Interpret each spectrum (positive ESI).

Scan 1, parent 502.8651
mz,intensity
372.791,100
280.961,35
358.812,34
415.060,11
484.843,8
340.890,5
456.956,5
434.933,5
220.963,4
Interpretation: Reads as inorganic or metal-containing ion. Confidence 0.65. Eluted at 31.1 min.

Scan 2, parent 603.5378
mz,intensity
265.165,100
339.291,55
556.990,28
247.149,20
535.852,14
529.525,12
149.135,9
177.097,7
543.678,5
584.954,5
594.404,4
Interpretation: Best ion formula, uncertain: C39H71O4+. Some main peaks are unassigned, so the spectrum may be mixed. Eluted at 34.8 min.

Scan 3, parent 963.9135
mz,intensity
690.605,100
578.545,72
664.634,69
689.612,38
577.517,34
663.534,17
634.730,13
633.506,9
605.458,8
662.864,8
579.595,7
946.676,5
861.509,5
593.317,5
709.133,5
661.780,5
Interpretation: Best ion formula, uncertain: C61H120NO6+. The selected precursor is its M+1 isotope peak. Confidence 0.67. Eluted at 29.3 min.

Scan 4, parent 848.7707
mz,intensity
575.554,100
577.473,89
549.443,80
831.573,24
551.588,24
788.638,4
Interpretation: Best ion formula, uncertain: C53H102NO6+. A better scan would help confirm this. Confidence 0.78. Eluted at 32.5 min.

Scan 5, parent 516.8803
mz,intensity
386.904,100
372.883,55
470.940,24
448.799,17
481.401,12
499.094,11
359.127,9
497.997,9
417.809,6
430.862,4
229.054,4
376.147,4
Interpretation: Reads as inorganic or metal-containing ion. Confidence 0.65. Eluted at 31.8 min.

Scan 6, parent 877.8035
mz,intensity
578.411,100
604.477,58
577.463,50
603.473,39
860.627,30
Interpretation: Best ion formula, uncertain: C55H106NO6+. The selected precursor is its M+1 isotope peak. Eluted at 34.3 min.

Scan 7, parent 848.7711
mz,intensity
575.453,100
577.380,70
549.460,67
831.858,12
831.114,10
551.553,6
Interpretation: Best ion formula, uncertain: C53H102NO6+. A better scan would help confirm this. Some main peaks are unassigned, so the spectrum may be mixed. Eluted at 34.8 min.

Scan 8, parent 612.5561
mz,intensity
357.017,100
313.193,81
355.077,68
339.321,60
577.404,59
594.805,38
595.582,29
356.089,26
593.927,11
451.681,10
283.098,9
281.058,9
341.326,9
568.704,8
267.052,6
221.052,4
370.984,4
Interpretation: Best ion formula, uncertain: C37H74NO5+. A better scan would help confirm this. Some main peaks are unassigned, so the spectrum may be mixed. Eluted at 33.3 min.

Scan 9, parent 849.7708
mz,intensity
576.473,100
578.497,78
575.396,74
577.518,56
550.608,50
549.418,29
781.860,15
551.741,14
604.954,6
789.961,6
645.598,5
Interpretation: Best ion formula, uncertain: C53H102NO6+. The selected precursor is its M+1 isotope peak. Eluted at 32.3 min.

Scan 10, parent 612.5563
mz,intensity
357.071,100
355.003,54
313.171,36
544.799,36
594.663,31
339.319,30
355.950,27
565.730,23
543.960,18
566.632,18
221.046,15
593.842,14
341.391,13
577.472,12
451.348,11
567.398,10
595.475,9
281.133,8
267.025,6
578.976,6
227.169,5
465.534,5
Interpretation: Best ion formula, uncertain: C37H74NO5+. A better scan would help confirm this. Some main peaks are unassigned, so the spectrum may be mixed. Eluted at 30.9 min.

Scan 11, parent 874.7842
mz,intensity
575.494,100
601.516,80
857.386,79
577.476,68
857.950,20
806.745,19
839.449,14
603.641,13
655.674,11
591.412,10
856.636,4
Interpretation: Best ion formula, uncertain: C55H104NO6+. Confidence 0.85. Eluted at 30.4 min.
Peak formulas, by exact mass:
  601.516 C39H69O4+
  603.641 C42H83O+
  655.674 C46H87O+
  806.745 C54H96NO3+ (CH8O3 lost)

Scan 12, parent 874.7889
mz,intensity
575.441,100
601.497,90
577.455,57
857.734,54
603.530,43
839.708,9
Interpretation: Best ion formula, uncertain: C55H104NO6+. Some main peaks are unassigned, so the spectrum may be mixed. Eluted at 33.4 min.

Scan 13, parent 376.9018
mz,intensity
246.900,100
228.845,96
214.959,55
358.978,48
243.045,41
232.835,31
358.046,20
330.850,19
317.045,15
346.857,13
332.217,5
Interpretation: Reads as inorganic or metal-containing ion. Confidence 0.65. Eluted at 31.6 min.

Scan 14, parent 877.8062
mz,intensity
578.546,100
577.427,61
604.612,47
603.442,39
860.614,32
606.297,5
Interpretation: Best ion formula, uncertain: C55H106NO6+. The selected precursor is its M+1 isotope peak. Confidence 0.52. Eluted at 33.7 min.

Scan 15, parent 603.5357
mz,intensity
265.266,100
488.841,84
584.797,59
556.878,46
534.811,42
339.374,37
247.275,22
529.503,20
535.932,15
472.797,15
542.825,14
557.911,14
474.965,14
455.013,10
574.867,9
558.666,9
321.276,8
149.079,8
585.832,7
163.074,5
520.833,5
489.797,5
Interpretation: Reads as inorganic or metal-containing ion. Confidence 0.65. Eluted at 31.1 min.

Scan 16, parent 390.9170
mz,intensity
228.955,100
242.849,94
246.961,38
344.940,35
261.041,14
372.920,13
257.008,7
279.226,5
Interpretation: Reads as inorganic or metal-containing ion. Confidence 0.65. Eluted at 31.6 min.

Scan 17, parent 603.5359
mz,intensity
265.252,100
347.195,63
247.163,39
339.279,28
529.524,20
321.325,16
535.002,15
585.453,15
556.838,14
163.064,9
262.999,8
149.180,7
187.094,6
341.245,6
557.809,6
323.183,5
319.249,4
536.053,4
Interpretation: Best ion formula, uncertain: C39H71O4+. Some main peaks are unassigned, so the spectrum may be mixed. Eluted at 30.0 min.

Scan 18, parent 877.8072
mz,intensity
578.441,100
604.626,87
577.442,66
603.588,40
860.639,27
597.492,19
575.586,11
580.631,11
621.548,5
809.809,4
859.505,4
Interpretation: Best ion formula, uncertain: C55H106NO6+. The selected precursor is its M+1 isotope peak. Eluted at 30.9 min.

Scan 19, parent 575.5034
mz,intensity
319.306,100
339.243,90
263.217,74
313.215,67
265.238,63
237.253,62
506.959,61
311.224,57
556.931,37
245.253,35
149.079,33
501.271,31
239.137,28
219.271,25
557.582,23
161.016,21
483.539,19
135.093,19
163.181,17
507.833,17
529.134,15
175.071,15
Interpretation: Best ion formula, uncertain: C37H67O4+. A better scan would help confirm this. Some main peaks are unassigned, so the spectrum may be mixed. Eluted at 30.1 min.

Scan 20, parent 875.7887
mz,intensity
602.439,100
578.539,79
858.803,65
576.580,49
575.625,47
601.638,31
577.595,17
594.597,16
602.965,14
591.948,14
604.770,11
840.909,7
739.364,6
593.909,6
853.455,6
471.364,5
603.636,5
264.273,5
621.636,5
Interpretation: Best ion formula, uncertain: C55H104NO6+. The selected precursor is its M+1 isotope peak. Eluted at 30.7 min.

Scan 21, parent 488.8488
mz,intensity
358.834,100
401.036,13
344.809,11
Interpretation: Reads as inorganic or metal-containing ion. Confidence 0.65. Eluted at 31.5 min.

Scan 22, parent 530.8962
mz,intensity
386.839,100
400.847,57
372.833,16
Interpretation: Reads as inorganic or metal-containing ion. Confidence 0.65. Eluted at 31.3 min.

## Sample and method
Species: Mus musculus
Instrument: LTQ-FT Thermo Scientific
Treatment: fed normal chow diet
Method: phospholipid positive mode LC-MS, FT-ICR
Material: hepatocyte lipid droplets
Genotype: wild type
Dataset: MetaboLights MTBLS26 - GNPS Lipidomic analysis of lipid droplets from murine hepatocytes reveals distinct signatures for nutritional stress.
